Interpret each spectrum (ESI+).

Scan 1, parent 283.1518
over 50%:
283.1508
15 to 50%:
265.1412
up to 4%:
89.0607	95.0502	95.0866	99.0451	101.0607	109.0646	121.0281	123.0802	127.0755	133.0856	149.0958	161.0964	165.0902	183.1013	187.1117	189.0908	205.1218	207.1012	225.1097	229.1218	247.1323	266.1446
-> C13H24NaO5+; most likely C13H24O5 as [M+Na]+. No structure assigned. Retention 2.5 min.
Annotated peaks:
- m/z 283.1508 precursor
- m/z 265.1412 C13H22NaO4+ (H2O lost)
- m/z 225.1097 C10H18NaO4+ (C3H6O lost)
- m/z 205.1218 C13H17O2+ (H7NaO3 lost)
- m/z 183.1013 C10H15O3+ (C3H9NaO2 lost)
- m/z 165.0902 C10H13O2+ (C3H11NaO3 lost)
- m/z 133.0856 C6H13O3+ (C7H11NaO2 lost)

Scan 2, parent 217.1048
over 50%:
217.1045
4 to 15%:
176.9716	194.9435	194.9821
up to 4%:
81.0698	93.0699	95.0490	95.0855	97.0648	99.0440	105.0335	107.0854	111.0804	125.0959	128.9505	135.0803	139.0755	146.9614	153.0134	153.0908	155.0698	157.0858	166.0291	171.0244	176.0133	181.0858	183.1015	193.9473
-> By mass alone: 155.0698 C8H11O3+, 107.0854 C8H11+, 93.0699 C7H9+, 81.0698 C6H9+. No confident formula. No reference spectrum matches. Retention 2.5 min.

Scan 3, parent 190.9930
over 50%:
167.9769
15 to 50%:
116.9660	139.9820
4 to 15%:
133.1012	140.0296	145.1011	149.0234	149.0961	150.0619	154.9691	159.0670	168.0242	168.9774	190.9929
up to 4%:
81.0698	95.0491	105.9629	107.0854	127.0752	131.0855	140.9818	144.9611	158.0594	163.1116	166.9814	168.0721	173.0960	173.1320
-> Likely inorganic or metal-containing ion. Retention 2.5 min.

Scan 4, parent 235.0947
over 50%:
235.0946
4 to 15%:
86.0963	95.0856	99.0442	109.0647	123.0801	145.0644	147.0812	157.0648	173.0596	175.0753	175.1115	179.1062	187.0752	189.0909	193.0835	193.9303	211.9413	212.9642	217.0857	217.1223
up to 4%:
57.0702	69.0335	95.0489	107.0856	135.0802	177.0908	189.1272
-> Precursor loses C2H2O to 193.0835. By mass alone: 135.0802 C9H11O+, 123.0801 C8H11O+, 109.0647 C7H9O+, 107.0856 C8H11+, 99.0442 C5H7O2+, 95.0856 C7H11+, 95.0489 C6H7O+, 86.0963 C5H12N+, 69.0335 C4H5O+, 57.0702 C4H9+. No confident formula. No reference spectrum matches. Retention 2.5 min.

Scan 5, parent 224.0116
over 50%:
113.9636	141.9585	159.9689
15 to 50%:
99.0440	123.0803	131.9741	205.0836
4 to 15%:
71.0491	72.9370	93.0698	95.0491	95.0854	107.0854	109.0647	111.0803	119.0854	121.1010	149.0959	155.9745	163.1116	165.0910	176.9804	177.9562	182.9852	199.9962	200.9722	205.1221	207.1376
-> Probably not a sample metabolite as such: iron adduct ion, FeC7H10N3O2+. Retention 2.5 min.

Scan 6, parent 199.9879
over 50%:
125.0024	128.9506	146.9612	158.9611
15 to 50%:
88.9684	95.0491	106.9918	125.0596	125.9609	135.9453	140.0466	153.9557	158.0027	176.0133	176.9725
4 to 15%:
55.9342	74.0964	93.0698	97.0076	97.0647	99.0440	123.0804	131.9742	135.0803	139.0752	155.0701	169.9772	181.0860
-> Probably not a sample metabolite as such: iron adduct ion, FeC5H8N2O3+. Retention 2.6 min.

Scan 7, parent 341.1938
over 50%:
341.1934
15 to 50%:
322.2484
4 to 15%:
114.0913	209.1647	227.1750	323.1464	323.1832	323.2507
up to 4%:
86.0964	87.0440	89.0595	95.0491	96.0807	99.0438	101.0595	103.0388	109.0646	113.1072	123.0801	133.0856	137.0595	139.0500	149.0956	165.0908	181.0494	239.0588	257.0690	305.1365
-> Precursor loses H2O to 323.1832. By mass alone: 149.0956 C10H13O+, 139.0500 C6H7N2O2+, 133.0856 C6H13O3+, 123.0801 C8H11O+, 114.0913 C6H12NO+, 113.1072 C6H13N2+, 109.0646 C7H9O+, 103.0388 C4H7O3+, 101.0595 C5H9O2+, 99.0438 C5H7O2+, 96.0807 C6H10N+, 95.0491 C6H7O+, 89.0595 C4H9O2+, 87.0440 C4H7O2+, 86.0964 C5H12N+. No confident formula. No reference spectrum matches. Retention 2.6 min.

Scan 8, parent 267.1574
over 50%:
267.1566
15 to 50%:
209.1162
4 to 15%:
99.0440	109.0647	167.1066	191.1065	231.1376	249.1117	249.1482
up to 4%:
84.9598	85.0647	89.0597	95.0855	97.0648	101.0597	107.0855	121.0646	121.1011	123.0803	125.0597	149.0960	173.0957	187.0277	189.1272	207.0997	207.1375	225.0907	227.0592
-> By mass alone: 167.1066 C10H15O2+, 149.0960 C10H13O+, 125.0597 C7H9O2+, 123.0803 C8H11O+, 121.1011 C9H13+, 121.0646 C8H9O+, 109.0647 C7H9O+, 107.0855 C8H11+, 101.0597 C5H9O2+, 99.0440 C5H7O2+, 97.0648 C6H9O+, 95.0855 C7H11+, 89.0597 C4H9O2+, 85.0647 C5H9O+. No confident formula. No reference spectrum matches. Retention 2.6 min.

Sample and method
Source given for the study: built environment
Acquired on: Q Exactive
Study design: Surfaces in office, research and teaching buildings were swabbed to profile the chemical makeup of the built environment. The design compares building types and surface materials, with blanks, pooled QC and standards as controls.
Run details: setting: office building; material: metal surface swab; extract: 50% ethanol; method: C18 positive ESI Q Exactive Plus; surface location: fridge handle
Title: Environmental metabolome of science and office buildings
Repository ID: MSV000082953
